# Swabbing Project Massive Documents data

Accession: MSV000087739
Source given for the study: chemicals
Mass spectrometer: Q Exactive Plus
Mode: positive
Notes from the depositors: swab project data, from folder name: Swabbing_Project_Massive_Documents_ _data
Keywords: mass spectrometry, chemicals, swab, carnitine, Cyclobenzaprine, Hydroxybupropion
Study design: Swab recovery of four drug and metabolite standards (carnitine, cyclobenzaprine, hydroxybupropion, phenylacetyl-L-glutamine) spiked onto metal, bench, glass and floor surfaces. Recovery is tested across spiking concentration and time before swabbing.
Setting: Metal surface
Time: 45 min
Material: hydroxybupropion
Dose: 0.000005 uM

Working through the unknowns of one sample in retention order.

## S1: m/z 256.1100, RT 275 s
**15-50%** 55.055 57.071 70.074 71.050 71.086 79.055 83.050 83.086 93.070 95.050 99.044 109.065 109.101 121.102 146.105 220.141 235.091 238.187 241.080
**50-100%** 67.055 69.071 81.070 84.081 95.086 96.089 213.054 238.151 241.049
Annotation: C13H19ClNO2+; most likely C13H18ClNO2 as [M+H]+. No structure assigned. A better scan would help confirm this. Estimated probability 0.72.
Fragment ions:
- 55.055 C4H7+
- 57.071 C4H9+
- 67.055 C5H7+
- 69.071 C5H9+
- 71.050 C4H7O+
- 71.086 C5H11+
- 79.055 C6H7+
- 81.070 C6H9+
- 83.050 C5H7O+
- 83.086 C6H11+
- 84.081 C5H10N+
- 93.070 C7H9+
- 95.050 C6H7O+
- 95.086 C7H11+
- 99.044 C5H7O2+
- 109.065 C7H9O+
- 109.101 C8H13+
- 121.102 C9H13+
- 213.054 C10H12ClNO2+•

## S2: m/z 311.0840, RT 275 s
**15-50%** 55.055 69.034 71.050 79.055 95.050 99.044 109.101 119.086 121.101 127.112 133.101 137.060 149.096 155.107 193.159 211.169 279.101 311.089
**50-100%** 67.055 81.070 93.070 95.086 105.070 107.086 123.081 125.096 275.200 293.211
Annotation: Best ion formula, uncertain: C12H15N4O4S+. A better scan would help confirm this. Estimated probability 0.59.
Fragment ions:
- 55.055 C4H7+
- 67.055 C5H7+
- 69.034 C4H5O+
- 71.050 C4H7O+
- 79.055 C6H7+
- 81.070 C6H9+
- 93.070 C7H9+
- 95.050 C6H7O+
- 95.086 C7H11+
- 99.044 C5H7O2+
- 105.070 C8H9+
- 107.086 C8H11+
- 109.101 C8H13+
- 119.086 C9H11+
- 121.101 C9H13+
- 123.081 C8H11O+
- 125.096 C8H13O+
- 133.101 C10H13+
- 137.060 C8H9O2+
- 149.096 C10H13O+
- 155.107 C9H15O2+

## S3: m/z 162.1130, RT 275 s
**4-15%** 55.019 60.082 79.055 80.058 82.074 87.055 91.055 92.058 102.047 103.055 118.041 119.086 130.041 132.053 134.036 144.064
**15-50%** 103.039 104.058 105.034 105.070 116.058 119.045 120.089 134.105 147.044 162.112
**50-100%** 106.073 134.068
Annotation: Ion formula C7H16NO3+; adduct and structure open. A better scan would help confirm this. Much of the strong signal is not assigned to this ion.

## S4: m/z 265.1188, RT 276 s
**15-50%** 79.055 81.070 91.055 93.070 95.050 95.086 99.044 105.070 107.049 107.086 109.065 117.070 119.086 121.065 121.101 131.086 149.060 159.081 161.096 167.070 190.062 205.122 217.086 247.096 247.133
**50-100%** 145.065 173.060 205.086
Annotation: Best ion formula, uncertain: C13H17N2O4+. A better scan would help confirm this. Estimated probability 0.75.
Fragment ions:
- 79.055 C6H7+
- 81.070 C6H9+
- 91.055 C7H7+
- 93.070 C7H9+
- 95.050 C6H7O+
- 95.086 C7H11+
- 99.044 C5H7O2+
- 105.070 C8H9+
- 107.049 C7H7O+
- 107.086 C8H11+
- 109.065 C7H9O+
- 117.070 C9H9+
- 119.086 C9H11+
- 121.065 C8H9O+
- 121.101 C9H13+
- 131.086 C10H11+
- 145.065 C10H9O+
- 149.060 C9H9O2+
- 159.081 C11H11O+
- 161.096 C11H13O+
- 167.070 C9H11O3+
- 173.060 C11H9O2+
- 190.062 C11H10O3+•
- 205.086 C12H13O3+

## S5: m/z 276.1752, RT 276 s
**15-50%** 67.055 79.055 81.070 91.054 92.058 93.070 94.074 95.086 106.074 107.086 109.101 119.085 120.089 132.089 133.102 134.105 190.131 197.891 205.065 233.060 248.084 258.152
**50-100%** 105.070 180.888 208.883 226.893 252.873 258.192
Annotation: Ion formula C20H22N+; adduct and structure open. A better scan would help confirm this.

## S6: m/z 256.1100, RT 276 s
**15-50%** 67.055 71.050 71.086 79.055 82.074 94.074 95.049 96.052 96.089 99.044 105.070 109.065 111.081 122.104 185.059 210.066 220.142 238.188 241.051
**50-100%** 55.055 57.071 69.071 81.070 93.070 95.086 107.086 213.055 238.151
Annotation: C13H19ClNO2+; most likely C13H18ClNO2 as [M+H]+. No structure assigned. A better scan would help confirm this. Estimated probability 0.72.
Fragment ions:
- 55.055 C4H7+
- 57.071 C4H9+
- 67.055 C5H7+
- 69.071 C5H9+
- 71.050 C4H7O+
- 71.086 C5H11+
- 79.055 C6H7+
- 81.070 C6H9+
- 93.070 C7H9+
- 95.049 C6H7O+
- 95.086 C7H11+
- 99.044 C5H7O2+
- 105.070 C8H9+
- 107.086 C8H11+
- 109.065 C7H9O+
- 111.081 C7H11O+
- 185.059 C9H12ClNO+•
- 213.055 C10H12ClNO2+•

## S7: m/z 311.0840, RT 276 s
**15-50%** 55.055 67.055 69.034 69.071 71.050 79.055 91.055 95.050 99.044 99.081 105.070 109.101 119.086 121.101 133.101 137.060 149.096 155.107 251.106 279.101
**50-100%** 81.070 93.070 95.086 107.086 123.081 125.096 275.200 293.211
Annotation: Best ion formula, uncertain: C12H15N4O4S+. A better scan would help confirm this. Estimated probability 0.62.
Fragment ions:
- 55.055 C4H7+
- 67.055 C5H7+
- 69.034 C4H5O+
- 69.071 C5H9+
- 71.050 C4H7O+
- 79.055 C6H7+
- 81.070 C6H9+
- 91.055 C7H7+
- 93.070 C7H9+
- 95.050 C6H7O+
- 95.086 C7H11+
- 99.044 C5H7O2+
- 99.081 C6H11O+
- 105.070 C8H9+
- 107.086 C8H11+
- 109.101 C8H13+
- 119.086 C9H11+
- 121.101 C9H13+
- 123.081 C8H11O+
- 125.096 C8H13O+
- 133.101 C10H13+
- 137.060 C8H9O2+
- 149.096 C10H13O+
- 155.107 C9H15O2+

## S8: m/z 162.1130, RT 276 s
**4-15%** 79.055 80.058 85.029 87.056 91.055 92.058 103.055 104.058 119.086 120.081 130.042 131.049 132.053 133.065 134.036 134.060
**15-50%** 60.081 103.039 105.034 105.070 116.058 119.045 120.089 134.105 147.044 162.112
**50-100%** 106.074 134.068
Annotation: Ion formula C7H16NO3+; adduct and structure open. A better scan would help confirm this. Much of the strong signal is not assigned to this ion.

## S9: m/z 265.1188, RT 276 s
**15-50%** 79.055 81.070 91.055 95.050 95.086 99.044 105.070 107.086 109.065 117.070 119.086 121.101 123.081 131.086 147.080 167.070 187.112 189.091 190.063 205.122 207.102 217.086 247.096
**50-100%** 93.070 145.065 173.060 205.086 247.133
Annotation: Best ion formula, uncertain: C13H17N2O4+. Estimated probability 0.60.
Fragment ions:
- 79.055 C6H7+
- 81.070 C6H9+
- 91.055 C7H7+
- 93.070 C7H9+
- 95.050 C6H7O+
- 95.086 C7H11+
- 99.044 C5H7O2+
- 105.070 C8H9+
- 107.086 C8H11+
- 109.065 C7H9O+
- 117.070 C9H9+
- 119.086 C9H11+
- 121.101 C9H13+
- 123.081 C8H11O+
- 131.086 C10H11+
- 145.065 C10H9O+
- 147.080 C10H11O+
- 167.070 C9H11O3+
- 173.060 C11H9O2+
- 189.091 C12H13O2+
- 190.063 C11H10O3+•
- 205.086 C12H13O3+
- 207.102 C12H15O3+

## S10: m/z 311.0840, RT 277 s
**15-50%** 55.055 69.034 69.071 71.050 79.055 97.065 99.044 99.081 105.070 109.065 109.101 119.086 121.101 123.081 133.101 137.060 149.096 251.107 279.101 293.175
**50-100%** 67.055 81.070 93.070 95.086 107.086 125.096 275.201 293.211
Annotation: Best ion formula, uncertain: C12H15N4O4S+. A better scan would help confirm this. Estimated probability 0.61.
Fragment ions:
- 55.055 C4H7+
- 67.055 C5H7+
- 69.034 C4H5O+
- 69.071 C5H9+
- 71.050 C4H7O+
- 79.055 C6H7+
- 81.070 C6H9+
- 93.070 C7H9+
- 95.086 C7H11+
- 97.065 C6H9O+
- 99.044 C5H7O2+
- 99.081 C6H11O+
- 105.070 C8H9+
- 107.086 C8H11+
- 109.065 C7H9O+
- 109.101 C8H13+
- 119.086 C9H11+
- 121.101 C9H13+
- 123.081 C8H11O+
- 125.096 C8H13O+
- 133.101 C10H13+
- 137.060 C8H9O2+
- 149.096 C10H13O+

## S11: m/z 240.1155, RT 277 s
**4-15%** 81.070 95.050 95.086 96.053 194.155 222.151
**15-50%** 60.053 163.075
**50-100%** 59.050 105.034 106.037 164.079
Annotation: Fragments with one fitting formula: 95.050 C6H7O+, 59.050 C3H7O+.

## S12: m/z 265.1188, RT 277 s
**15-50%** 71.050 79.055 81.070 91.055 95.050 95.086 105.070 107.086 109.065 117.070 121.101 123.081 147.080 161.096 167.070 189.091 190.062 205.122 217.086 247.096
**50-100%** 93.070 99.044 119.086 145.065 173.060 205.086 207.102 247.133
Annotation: Best ion formula, uncertain: C13H17N2O4+. Estimated probability 0.60.
Fragment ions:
- 71.050 C4H7O+
- 79.055 C6H7+
- 81.070 C6H9+
- 91.055 C7H7+
- 93.070 C7H9+
- 95.050 C6H7O+
- 95.086 C7H11+
- 99.044 C5H7O2+
- 105.070 C8H9+
- 107.086 C8H11+
- 109.065 C7H9O+
- 117.070 C9H9+
- 119.086 C9H11+
- 121.101 C9H13+
- 123.081 C8H11O+
- 145.065 C10H9O+
- 147.080 C10H11O+
- 161.096 C11H13O+
- 167.070 C9H11O3+
- 173.060 C11H9O2+
- 189.091 C12H13O2+
- 190.062 C11H10O3+•
- 205.086 C12H13O3+
- 207.102 C12H15O3+

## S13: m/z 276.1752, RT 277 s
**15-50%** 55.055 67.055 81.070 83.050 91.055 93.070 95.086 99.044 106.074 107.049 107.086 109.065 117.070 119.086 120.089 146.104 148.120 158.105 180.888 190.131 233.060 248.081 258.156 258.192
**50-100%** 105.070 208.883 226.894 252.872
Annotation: Ion formula C20H22N+; adduct and structure open. A better scan would help confirm this.

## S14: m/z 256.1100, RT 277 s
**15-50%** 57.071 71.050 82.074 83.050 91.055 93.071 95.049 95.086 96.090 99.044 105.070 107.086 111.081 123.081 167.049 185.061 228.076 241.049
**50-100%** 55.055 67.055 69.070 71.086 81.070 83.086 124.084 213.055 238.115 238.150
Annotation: C13H19ClNO2+; most likely C13H18ClNO2 as [M+H]+. No structure assigned. A better scan would help confirm this. Estimated probability 0.71.
Fragment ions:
- 55.055 C4H7+
- 57.071 C4H9+
- 67.055 C5H7+
- 69.070 C5H9+
- 71.050 C4H7O+
- 71.086 C5H11+
- 81.070 C6H9+
- 83.050 C5H7O+
- 83.086 C6H11+
- 91.055 C7H7+
- 93.071 C7H9+
- 95.049 C6H7O+
- 95.086 C7H11+
- 99.044 C5H7O2+
- 105.070 C8H9+
- 107.086 C8H11+
- 111.081 C7H11O+
- 123.081 C8H11O+
- 167.049 C9H10ClN+•
- 185.061 C9H12ClNO+•
- 213.055 C10H12ClNO2+•

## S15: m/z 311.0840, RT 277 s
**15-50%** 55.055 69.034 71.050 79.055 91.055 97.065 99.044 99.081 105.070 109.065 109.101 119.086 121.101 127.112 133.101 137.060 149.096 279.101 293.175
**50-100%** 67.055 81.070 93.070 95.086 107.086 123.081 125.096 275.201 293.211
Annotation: Fragments with one fitting formula: 119.086 C9H11+, 109.101 C8H13+, 107.086 C8H11+, 105.070 C8H9+, 95.086 C7H11+, 93.070 C7H9+, 91.055 C7H7+, 81.070 C6H9+, 79.055 C6H7+, 71.050 C4H7O+, 69.034 C4H5O+, 67.055 C5H7+, 55.055 C4H7+. Commonly read as 91.055 (benzyl or tropylium), though other structures fit.

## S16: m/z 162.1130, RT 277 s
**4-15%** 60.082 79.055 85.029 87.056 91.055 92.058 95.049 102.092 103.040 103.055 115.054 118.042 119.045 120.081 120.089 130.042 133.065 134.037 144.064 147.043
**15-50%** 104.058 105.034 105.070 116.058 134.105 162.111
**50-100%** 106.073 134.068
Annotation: Ion formula C7H16NO3+; adduct and structure open. A better scan would help confirm this. Much of the strong signal is not assigned to this ion.

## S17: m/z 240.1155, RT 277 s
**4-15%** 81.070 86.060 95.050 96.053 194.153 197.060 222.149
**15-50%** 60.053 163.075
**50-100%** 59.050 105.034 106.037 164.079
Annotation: Fragments with one fitting formula: 86.060 C4H8NO+, 59.050 C3H7O+.

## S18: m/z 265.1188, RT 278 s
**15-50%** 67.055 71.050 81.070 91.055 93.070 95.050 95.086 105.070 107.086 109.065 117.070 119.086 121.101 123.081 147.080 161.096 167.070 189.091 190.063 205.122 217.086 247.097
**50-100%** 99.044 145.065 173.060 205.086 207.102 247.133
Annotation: Likely Phenylacetylglutamine, NC(=O)CCC(NC(=O)Cc1ccccc1)C(=O)O (C13H16N2O4, [M+H]+). Class: Carboxylic acids and derivatives. A better scan would help confirm this. Estimated probability 0.75.
Fragment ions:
- 67.055 C5H7+
- 71.050 C4H7O+
- 81.070 C6H9+
- 91.055 C7H7+ benzyl/tropylium
- 93.070 C7H9+
- 95.050 C6H7O+
- 95.086 C7H11+
- 99.044 C5H7O2+
- 105.070 C8H9+
- 107.086 C8H11+
- 109.065 C7H9O+
- 117.070 C9H9+
- 119.086 C9H11+
- 121.101 C9H13+
- 123.081 C8H11O+
- 145.065 C10H9O+
- 147.080 C10H11O+
- 161.096 C11H13O+
- 167.070 C9H11O3+
- 173.060 C11H9O2+
- 189.091 C12H13O2+
- 190.063 C11H10O3+•
- 205.086 C12H13O3+
- 207.102 C12H15O3+
Candidates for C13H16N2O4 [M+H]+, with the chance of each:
- Phenylacetylglutamine, NC(=O)CCC(NC(=O)Cc1ccccc1)C(=O)O (75%)
- 2-amino-5-oxo-5-[(2-phenylacetyl)amino]pentanoic acid, NC(CCC(=O)NC(=O)Cc1ccccc1)C(=O)O (3%)
- something else (22%)

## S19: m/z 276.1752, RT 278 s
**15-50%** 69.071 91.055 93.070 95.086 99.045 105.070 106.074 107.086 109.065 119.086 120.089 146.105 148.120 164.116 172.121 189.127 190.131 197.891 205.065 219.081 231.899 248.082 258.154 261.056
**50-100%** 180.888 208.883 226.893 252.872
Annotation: Best ion formula, uncertain: C20H22N+. A better scan would help confirm this.
